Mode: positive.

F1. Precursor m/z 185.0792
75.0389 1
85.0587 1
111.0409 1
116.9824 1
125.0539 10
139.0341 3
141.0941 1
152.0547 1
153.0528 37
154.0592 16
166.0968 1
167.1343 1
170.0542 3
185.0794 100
[M+H]+ of C9H12O4; probably 3,4,5-Trimethoxyphenol, COc1cc(O)cc(OC)c1OC or a near isomer. Likely class: Phenols. It comes off at 2.2 min.
Structure candidates for C9H12O4 [M+H]+, most likely first: 3,4,5-Trimethoxyphenol, COc1cc(O)cc(OC)c1OC, p=34% | 2,4,5-trimethoxyphenol, COc1cc(OC)c(OC)cc1O, p=15% | 2,3,5-trimethoxyphenol, COc1cc(O)c(OC)c(OC)c1, p=4% | 2,4,6-Trimethoxyphenol, COc1cc(OC)c(O)c(OC)c1, p=4% | not listed, p=43%

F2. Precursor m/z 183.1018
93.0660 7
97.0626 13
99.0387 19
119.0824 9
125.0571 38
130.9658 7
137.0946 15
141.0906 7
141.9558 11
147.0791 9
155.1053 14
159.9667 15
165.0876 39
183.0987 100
Ion formula C10H15O3+; adduct and structure open. A better scan would help confirm this. It comes off at 2.1 min.

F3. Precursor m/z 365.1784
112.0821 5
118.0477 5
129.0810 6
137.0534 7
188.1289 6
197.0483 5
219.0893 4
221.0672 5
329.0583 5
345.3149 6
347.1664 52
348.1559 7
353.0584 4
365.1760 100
Neutral losses: H2O to 347.1664. By mass alone: 118.0477 C4H8NO3+. It comes off at 2.2 min.

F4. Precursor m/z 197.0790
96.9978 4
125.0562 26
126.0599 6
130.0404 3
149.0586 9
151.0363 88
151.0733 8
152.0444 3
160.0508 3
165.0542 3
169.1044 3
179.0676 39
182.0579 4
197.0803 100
Ion formula C10H13O4+; adduct and structure open. A better scan would help confirm this. It comes off at 2.3 min.

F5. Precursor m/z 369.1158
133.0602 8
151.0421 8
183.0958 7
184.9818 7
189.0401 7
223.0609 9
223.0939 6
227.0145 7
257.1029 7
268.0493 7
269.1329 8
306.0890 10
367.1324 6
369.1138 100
Likely formula C15H22O9 ([M+Na]+, ion C15H22NaO9+). Another ion of the same compound would help confirm this. It comes off at 2.2 min.

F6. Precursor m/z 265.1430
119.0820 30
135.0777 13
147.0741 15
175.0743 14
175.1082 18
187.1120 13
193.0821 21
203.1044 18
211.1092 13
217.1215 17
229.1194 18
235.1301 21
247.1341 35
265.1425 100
Ion formula C15H21O4+; adduct and structure open. It comes off at 2.2 min.

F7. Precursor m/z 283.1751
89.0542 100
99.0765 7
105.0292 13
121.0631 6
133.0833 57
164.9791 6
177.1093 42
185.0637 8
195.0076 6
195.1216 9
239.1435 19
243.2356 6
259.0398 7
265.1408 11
Ion formula C12H27O7+; adduct and structure open. A better scan would help confirm this. Some main peaks are unassigned, so the spectrum may be mixed. It comes off at 2.2 min.

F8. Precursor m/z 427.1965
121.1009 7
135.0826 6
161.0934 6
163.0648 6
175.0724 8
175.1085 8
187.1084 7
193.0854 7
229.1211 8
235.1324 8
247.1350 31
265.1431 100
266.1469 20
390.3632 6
Tentative composition C21H31O9+. A better scan would help confirm this. It comes off at 2.2 min.

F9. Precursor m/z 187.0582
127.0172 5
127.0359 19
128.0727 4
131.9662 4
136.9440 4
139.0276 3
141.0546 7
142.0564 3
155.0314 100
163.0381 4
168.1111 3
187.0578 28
Ion formula C8H11O5+; adduct and structure open. A better scan would help confirm this. Some main peaks are unassigned, so the spectrum may be mixed. It comes off at 2.2 min.

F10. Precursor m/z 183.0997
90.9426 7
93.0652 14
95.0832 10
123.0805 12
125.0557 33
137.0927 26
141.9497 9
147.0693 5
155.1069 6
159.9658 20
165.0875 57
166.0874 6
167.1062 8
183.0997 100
Fragment formulas: 155.1069 C9H15O2+, 123.0805 C8H11O+. Tentative composition C10H15O3+. It comes off at 2.1 min.

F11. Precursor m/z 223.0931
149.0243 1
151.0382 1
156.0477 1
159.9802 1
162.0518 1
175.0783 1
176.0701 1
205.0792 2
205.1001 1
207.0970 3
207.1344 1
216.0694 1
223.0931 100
Ion formula C10H16NaO4+; adduct and structure open. A better scan would help confirm this. It comes off at 2.1 min.

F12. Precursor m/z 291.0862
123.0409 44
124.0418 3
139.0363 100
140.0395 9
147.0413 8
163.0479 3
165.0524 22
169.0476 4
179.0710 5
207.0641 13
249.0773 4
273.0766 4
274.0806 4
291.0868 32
Ion formula C15H15O6+; adduct and structure open. A better scan would help confirm this. Some main peaks are unassigned, so the spectrum may be mixed. It comes off at 2.1 min.

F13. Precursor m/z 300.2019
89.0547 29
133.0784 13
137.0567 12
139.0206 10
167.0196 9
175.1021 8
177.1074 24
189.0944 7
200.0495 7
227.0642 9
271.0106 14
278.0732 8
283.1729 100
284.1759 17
Tentative composition C12H30NO7+. Another ion of the same compound would help confirm this. It comes off at 2.2 min.

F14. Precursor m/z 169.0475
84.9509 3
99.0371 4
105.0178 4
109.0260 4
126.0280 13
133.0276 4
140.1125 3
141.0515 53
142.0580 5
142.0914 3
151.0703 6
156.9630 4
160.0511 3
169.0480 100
Tentative composition C8H9O4+. A better scan would help confirm this. It comes off at 2.1 min.

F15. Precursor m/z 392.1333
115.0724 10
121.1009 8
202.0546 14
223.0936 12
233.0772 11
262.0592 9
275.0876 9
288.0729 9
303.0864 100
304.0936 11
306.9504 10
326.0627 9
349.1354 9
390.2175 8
Likely formula C19H21NO8 ([M+H]+, ion C19H22NO8+). A better scan would help confirm this. It comes off at 2.1 min.
Structure candidates for C19H21NO8 [M+H]+, most likely first: CC(NCc1c(O)cc(O)c2c1OC(c1ccc(O)c(O)c1)C(O)C2)C(=O)O (in silico), p=11% | not listed, p=89%

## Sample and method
Source: Homo sapiens
MS platform: maXis
Material: skin
Clinical group: healthy
Title: DrugMetabolism
Keywords: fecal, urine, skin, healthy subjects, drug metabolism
